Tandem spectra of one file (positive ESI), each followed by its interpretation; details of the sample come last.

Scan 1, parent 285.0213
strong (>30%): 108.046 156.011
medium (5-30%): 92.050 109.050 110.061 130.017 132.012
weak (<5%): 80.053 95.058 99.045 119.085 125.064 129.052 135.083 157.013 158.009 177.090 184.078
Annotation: [M+H]+ of C10H9ClN4O2S, probably Sulfachloropyridazine, Nc1ccc(S(=O)(=O)Nc2ccc(Cl)nn2)cc1. tR 162 s.

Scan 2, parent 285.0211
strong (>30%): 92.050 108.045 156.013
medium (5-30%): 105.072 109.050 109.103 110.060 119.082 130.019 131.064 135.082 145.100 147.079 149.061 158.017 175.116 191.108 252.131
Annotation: [M+H]+ of C10H9ClN4O2S; best candidate, uncertain: Sulfachloropyridazine, Nc1ccc(S(=O)(=O)Nc2ccc(Cl)nn2)cc1. Likely class: Benzene and substituted derivatives. (p = 0.56). tR 164 s.
Structure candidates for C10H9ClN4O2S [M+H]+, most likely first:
  Sulfachloropyridazine, Nc1ccc(S(=O)(=O)Nc2ccc(Cl)nn2)cc1 56%
  Sulfaclozine, Nc1ccc(S(=O)(=O)Nc2cncc(Cl)n2)cc1 23%
  not listed 21%
Peak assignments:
  147.079 C8H9N3+•
  110.060 C6H8NO+
  108.045 C6H6NO+
  92.050 C6H6N+

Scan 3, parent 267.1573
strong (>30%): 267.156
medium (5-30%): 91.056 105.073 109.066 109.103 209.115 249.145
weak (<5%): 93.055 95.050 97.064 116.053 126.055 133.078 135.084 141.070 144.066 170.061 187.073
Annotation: Fragments with one fitting formula: 93.055 C3H9O3+. tR 176 s.

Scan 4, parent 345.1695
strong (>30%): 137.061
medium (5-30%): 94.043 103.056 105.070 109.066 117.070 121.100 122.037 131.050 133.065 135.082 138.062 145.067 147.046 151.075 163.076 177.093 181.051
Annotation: Ion C20H25O5+, likely [M+H]+ of C20H24O5; structure open. (p = 0.74). tR 180 s.
Structure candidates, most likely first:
  3,4-Divanillyltetrahydrofuran, COc1cc(CC2COCC2Cc2ccc(O)c(OC)c2)ccc1O as [M+H]+ 41%
  Secoisolariciresinol, COc1cc(CC(CO)C(CO)Cc2ccc(O)c(OC)c2)ccc1O as [M+H-H2O]+ 15%
  C=C(Cc1ccc(O)c(OC)c1)C(CO)Cc1ccc(O)c(OC)c1 as [M+H]+ 5%
  CC=Cc1cc(OC)c(O)c(C(CO)Cc2ccc(O)c(OC)c2)c1 as [M+H]+ 3%
  not listed 36%
Peak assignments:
  181.051 C9H9O4+
  163.076 C10H11O2+
  151.075 C9H11O2+
  137.061 C8H9O2+
  133.065 C9H9O+
  122.037 C7H6O2+•
  121.100 C9H13+
  117.070 C9H9+
  105.070 C8H9+

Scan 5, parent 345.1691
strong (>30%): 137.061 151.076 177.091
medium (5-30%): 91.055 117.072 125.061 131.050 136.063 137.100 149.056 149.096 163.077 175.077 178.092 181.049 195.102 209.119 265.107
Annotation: The ion is C20H25O5+. This scan alone may not settle the call. tR 186 s.

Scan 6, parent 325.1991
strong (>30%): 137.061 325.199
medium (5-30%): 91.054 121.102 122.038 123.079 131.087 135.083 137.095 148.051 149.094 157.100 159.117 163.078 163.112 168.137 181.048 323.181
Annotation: Fragments with one fitting formula: 159.117 C12H15+, 91.054 C7H7+. tR 194 s.

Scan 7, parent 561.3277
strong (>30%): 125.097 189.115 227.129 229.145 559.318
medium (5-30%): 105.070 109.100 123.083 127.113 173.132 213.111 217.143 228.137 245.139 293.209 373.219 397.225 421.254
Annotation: Fragments with one fitting formula: 125.097 C8H13O+, 105.070 C8H9+. tR 300 s.

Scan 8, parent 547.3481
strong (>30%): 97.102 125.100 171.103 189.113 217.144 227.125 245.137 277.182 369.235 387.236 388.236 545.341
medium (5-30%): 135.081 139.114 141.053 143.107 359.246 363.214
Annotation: Fragments with one fitting formula: 143.107 C8H15O2+, 135.081 C9H11O+. tR 303 s.

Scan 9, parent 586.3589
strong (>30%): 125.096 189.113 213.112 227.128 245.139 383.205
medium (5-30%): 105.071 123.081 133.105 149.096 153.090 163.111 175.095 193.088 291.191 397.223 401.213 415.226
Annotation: Ion formula probably C30H52NO10+. (p = 0.52). tR 312 s.
Peak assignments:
  397.223 C21H33O7+
  383.205 C20H31O7+
  245.139 C12H21O5+
  213.112 C11H17O4+
  193.088 C14H11N+•
  189.113 C9H17O4+
  163.111 C11H15O+
  153.090 C9H13O2+
  149.096 C10H13O+
  125.096 C8H13O+
  123.081 C8H11O+
  105.071 C8H9+

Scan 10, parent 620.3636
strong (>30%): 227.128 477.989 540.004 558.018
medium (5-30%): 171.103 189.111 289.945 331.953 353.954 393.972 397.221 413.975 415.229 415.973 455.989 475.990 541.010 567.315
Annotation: The ion is C30H54NO12+. This scan alone may not settle the call. Much of the strong signal is not assigned to this ion. tR 316 s.

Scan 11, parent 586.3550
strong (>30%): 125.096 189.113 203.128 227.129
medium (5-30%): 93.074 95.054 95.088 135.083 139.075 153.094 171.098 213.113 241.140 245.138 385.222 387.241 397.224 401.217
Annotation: No confident match or formula. tR 321 s.

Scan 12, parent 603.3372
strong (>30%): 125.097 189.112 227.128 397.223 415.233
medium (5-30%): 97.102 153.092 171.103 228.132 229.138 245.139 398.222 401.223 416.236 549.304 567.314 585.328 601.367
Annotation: Ion formula probably C30H51O12+. tR 321 s.
Peak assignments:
  585.328 C30H49O11+
  567.314 C30H47O10+
  549.304 C30H45O9+
  415.233 C21H35O8+
  397.223 C21H33O7+
  245.139 C12H21O5+
  189.112 C9H17O4+
  153.092 C9H13O2+
  125.097 C8H13O+
  97.102 C7H13+

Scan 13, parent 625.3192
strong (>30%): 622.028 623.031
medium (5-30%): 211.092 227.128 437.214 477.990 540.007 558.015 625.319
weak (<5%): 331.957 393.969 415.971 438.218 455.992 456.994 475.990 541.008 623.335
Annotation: Ion formula probably C30H50NaO12+. This scan alone may not settle the call. Much of the strong signal is not assigned to this ion. tR 322 s.

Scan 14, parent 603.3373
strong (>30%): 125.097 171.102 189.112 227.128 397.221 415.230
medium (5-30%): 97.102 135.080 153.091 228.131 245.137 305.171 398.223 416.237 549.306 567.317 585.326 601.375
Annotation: Ion formula probably C30H51O12+. tR 323 s.
Peak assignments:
  585.326 C30H49O11+
  567.317 C30H47O10+
  549.306 C30H45O9+
  415.230 C21H35O8+
  397.221 C21H33O7+
  245.137 C12H21O5+
  189.112 C9H17O4+
  171.102 C9H15O3+
  153.091 C9H13O2+
  135.080 C9H11O+
  125.097 C8H13O+
  97.102 C7H13+

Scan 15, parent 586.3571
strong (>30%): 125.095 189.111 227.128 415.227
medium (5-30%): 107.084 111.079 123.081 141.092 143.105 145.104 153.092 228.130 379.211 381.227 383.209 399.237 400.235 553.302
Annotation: Ion formula probably C30H52NO10+. (p = 0.55). tR 324 s.
Structure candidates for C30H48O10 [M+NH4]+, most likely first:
  CC(=O)OC1C=CC(C)C(C(C)=CC=CC(C)CC2OC2C(C)C(O)C(C)O)OC(=O)CC(O)CC(O)C1(C)O 14%
  not listed 86%
Peak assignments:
  400.235 C20H34NO7+
  399.237 C21H35O7+
  381.227 C21H33O6+
  379.211 C21H31O6+
  189.111 C9H17O4+
  125.095 C8H13O+
  123.081 C8H11O+

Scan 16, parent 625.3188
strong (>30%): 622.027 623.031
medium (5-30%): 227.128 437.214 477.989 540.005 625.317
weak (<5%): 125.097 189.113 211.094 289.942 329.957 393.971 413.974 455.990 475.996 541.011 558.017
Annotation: Ion formula probably C30H50NaO12+. This scan alone may not settle the call. Much of the strong signal is not assigned to this ion. tR 324 s.

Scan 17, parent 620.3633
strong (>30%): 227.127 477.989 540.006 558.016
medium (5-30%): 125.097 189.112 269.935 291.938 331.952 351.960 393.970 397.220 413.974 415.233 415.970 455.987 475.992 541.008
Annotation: The ion is C30H54NO12+. This scan alone may not settle the call. Much of the strong signal is not assigned to this ion. tR 324 s.

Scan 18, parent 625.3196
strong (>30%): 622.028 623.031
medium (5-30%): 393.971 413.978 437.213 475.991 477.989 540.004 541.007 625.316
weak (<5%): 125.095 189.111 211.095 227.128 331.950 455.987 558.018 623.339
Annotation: The ion is C30H50NaO12+. Another ion of the same compound would help confirm this. Much of the strong signal is not assigned to this ion. tR 325 s.

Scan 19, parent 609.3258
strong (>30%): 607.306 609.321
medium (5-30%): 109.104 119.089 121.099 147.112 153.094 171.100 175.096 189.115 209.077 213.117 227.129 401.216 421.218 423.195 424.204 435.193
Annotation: Fragments with one fitting formula: 147.112 C6H15N2O2+. tR 326 s.

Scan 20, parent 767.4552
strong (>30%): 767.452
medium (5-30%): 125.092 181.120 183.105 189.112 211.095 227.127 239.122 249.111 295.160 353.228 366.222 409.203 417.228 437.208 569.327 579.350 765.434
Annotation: Ion formula probably C39H68NaO13+. Another ion of the same compound would help confirm this. (p = 0.72). tR 337 s.
Peak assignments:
  767.452 C39H68NaO13+ precursor
  569.327 C28H50NaO10+
  211.095 C9H16NaO4+
  189.112 C9H17O4+
  181.120 C9H18NaO2+

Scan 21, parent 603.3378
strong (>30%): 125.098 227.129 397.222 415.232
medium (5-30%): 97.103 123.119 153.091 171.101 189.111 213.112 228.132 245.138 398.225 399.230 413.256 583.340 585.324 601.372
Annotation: Ion formula probably C30H51O12+. (p = 0.83). tR 337 s.
Peak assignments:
  585.324 C30H49O11+
  415.232 C21H35O8+
  413.256 C22H37O7+
  397.222 C21H33O7+
  245.138 C12H21O5+
  213.112 C11H17O4+
  171.101 C9H15O3+
  153.091 C9H13O2+

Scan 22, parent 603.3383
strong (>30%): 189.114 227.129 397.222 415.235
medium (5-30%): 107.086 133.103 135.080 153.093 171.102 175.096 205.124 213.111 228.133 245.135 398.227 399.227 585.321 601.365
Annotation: Ion formula probably C30H51O12+. tR 339 s.

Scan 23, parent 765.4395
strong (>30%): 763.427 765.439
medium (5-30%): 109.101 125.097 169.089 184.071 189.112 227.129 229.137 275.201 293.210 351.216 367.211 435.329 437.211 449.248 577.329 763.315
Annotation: Fragments with one fitting formula: 125.097 C8H13O+, 109.101 C8H13+. tR 352 s.

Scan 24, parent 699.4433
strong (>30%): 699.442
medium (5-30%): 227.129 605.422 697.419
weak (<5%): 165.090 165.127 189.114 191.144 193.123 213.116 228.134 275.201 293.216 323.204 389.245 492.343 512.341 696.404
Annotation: No confident match or formula. tR 358 s.

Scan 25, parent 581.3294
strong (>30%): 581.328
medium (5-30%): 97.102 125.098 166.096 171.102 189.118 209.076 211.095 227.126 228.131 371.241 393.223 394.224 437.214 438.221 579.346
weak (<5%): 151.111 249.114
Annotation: Ion formula probably C29H50NaO10+. tR 379 s.
Peak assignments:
  581.328 C29H50NaO10+ precursor
  438.221 C21H35NaO8+•
  437.214 C21H34NaO8+
  393.223 C20H34NaO6+
  211.095 C9H16NaO4+
  171.102 C9H15O3+
  151.111 C10H15O+

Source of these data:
Source: Homo sapiens
Instrument: maXis
Treatment: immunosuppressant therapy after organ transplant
Extract: methanol 100%
Clinical group: transplant recipients, chronic illness
Time: clinic visit
Material: face skin swab
Side: Left
Method: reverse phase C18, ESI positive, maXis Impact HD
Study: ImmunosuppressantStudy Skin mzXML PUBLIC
